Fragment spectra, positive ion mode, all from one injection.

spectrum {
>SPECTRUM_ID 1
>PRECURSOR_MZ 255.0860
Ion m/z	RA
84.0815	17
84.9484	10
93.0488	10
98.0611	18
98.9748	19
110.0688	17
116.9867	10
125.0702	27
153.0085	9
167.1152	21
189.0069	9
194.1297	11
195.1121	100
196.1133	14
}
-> By mass alone: 84.0815 C5H10N+. Commonly read as 84.0815 (lysine or pipecolate immonium), though other structures fit. No confident formula. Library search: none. Observed at 0.4 min.

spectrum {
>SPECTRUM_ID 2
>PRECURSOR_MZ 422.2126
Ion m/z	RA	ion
96.0429	10
98.0301	11
118.0816	9
126.0549	45	C6H8NO2+
130.0491	11	C5H8NO3+
138.0545	51	C7H8NO2+
139.0580	15
144.0378	11
144.0651	100	C6H10NO3+
168.0657	12	C8H10NO3+
173.1241	11
186.0767	33	C8H12NO4+
204.0867	23	C8H14NO5+
219.1336	39	C9H19N2O4+
}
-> Tentative composition C17H32N3O9+. Estimated probability 0.55. Observed at 0.5 min.

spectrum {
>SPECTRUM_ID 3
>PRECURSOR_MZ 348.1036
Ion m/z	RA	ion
85.0297	7
95.0135	5	C5H3O2+
101.0235	4	C4H5O3+
113.0226	17	C5H5O3+
126.0792	24
128.0452	100	C4H6N3O2+
129.0471	6
131.0345	7	C5H7O4+
137.0711	8	C7H9N2O+
141.0180	17	C6H5O4+
154.0612	6	C6H8N3O2+ (C6H10O7 lost)
172.0712	66	C6H10N3O3+ (C6H8O6 lost)
173.0737	7
}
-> Likely Cc1ncc([N+](=O)[O-])n1CCOC1OC(C(=O)O)C(O)C(O)C1O or a close isomer (C12H17N3O9, [M+H]+). Likely class: Organooxygen compounds. Estimated probability 0.77. Observed at 0.8 min.
Structure candidates for C12H17N3O9 [M+H]+, most likely first: Cc1ncc([N+](=O)[O-])n1CCOC1OC(C(=O)O)C(O)C(O)C1O 0.77; none of these 0.23

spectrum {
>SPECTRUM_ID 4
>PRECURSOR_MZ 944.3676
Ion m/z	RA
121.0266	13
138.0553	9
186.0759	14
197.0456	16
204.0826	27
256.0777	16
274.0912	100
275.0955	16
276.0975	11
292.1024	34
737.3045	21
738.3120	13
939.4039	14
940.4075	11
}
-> By mass alone: 138.0553 C7H8NO2+. No confident formula. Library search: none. Observed at 1.3 min.

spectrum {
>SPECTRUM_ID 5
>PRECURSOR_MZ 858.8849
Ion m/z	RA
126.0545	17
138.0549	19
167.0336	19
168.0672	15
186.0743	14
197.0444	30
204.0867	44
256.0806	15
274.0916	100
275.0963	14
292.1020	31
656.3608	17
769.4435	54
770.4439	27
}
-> By mass alone: 138.0549 C7H8NO2+. No confident formula. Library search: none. Observed at 1.8 min.

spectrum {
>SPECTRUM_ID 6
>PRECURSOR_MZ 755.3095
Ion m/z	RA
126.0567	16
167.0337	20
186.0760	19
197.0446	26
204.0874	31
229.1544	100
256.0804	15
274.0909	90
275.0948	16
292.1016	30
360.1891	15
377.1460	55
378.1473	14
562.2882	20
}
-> No confident formula. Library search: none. Observed at 1.9 min.

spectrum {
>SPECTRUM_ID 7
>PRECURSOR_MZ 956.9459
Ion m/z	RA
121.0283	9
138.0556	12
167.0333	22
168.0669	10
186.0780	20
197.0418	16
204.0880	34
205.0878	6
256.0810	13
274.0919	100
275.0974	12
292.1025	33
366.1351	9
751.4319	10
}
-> By mass alone: 138.0556 C7H8NO2+. No confident formula. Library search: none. Observed at 1.9 min.

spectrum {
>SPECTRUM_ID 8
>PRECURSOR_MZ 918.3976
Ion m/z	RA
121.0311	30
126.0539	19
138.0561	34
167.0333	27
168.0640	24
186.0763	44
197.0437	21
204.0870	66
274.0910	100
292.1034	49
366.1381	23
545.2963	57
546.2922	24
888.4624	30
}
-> No confident formula. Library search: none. Observed at 1.9 min.

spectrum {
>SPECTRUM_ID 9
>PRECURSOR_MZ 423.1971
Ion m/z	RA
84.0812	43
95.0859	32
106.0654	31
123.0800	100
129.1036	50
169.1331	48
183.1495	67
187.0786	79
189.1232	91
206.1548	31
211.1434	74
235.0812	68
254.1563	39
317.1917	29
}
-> By mass alone: 106.0654 C7H8N+, 95.0859 C7H11+, 84.0812 C5H10N+. Commonly read as 84.0812 (lysine or pipecolate immonium), though other structures fit. No confident formula. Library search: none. Observed at 1.9 min.

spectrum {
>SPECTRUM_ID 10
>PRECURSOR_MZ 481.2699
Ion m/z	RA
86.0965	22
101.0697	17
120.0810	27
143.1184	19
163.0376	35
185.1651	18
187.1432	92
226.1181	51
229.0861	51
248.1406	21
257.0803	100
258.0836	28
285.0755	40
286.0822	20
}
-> By mass alone: 143.1184 C7H15N2O+, 120.0810 C8H10N+, 86.0965 C5H12N+. Commonly read as 120.0810 (phenylalanine immonium), 86.0965 (leucine or isoleucine immonium), though other structures fit. No confident formula. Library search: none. Observed at 2.0 min.

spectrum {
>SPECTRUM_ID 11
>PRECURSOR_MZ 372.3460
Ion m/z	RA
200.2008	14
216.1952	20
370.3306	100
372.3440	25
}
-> C22H46NO3+; most likely C22H46NO3 as [M]+. No structure assigned. Observed at 2.3 min.

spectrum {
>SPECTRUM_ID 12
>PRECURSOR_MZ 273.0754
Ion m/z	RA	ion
97.0284	4	C5H5O2+ (C10H8O3 lost)
106.0767	4
119.0484	16	C8H7O+ (C7H6O4 lost)
147.0454	31
147.0824	8
153.0183	100	C7H5O4+ (C8H8O lost)
154.0199	10
155.0218	5
171.0278	5	C7H7O5+ (C8H6 lost)
187.0852	5
189.0531	10
199.0762	5	C13H11O2+ (C2H2O3 lost)
227.1096	4
273.0735	9	C15H13O5+ (precursor)
}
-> Tentatively naringenin, O=C1CC(c2ccc(O)cc2)Oc2cc(O)cc(O)c21 or a related isomer (C15H12O5, [M+H]+). Estimated probability 0.58. Observed at 2.4 min.
Structure candidates for C15H12O5 [M+H]+, most likely first: naringenin, O=C1CC(c2ccc(O)cc2)Oc2cc(O)cc(O)c21 0.11; 5,7,3'-Trihydroxyflavanone, O=C1CC(c2cccc(O)c2)Oc2cc(O)cc(O)c21 0.08; Naringenin chalcone, O=C(C=Cc1ccc(O)cc1)c1c(O)cc(O)cc1O 0.05; none of these 0.76

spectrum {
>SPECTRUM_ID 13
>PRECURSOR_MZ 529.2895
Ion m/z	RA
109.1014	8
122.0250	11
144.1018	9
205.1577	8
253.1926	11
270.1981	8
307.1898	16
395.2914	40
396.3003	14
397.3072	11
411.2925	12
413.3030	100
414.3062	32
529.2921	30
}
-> By mass alone: 109.1014 C8H13+. No confident formula. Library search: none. Observed at 2.5 min.

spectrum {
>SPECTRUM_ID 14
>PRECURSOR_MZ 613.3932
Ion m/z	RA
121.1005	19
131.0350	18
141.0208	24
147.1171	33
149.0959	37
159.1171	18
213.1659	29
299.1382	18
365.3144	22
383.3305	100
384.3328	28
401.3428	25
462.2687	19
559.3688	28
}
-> Tentative composition C33H57O10+. This scan alone may not settle the call. Observed at 2.8 min.

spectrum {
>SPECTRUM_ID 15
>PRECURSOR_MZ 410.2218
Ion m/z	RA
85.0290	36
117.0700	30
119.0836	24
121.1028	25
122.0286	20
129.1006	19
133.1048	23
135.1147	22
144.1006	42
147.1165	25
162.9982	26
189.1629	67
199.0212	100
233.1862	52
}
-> By mass alone: 147.1165 C11H15+, 117.0700 C9H9+, 85.0290 C4H5O2+. No confident formula. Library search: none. Observed at 2.9 min.

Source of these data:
Species: Mus musculus
MS platform: impact
Run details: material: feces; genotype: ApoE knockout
Study: ApoE-Knockout Mice Hypoxia Antibiotics
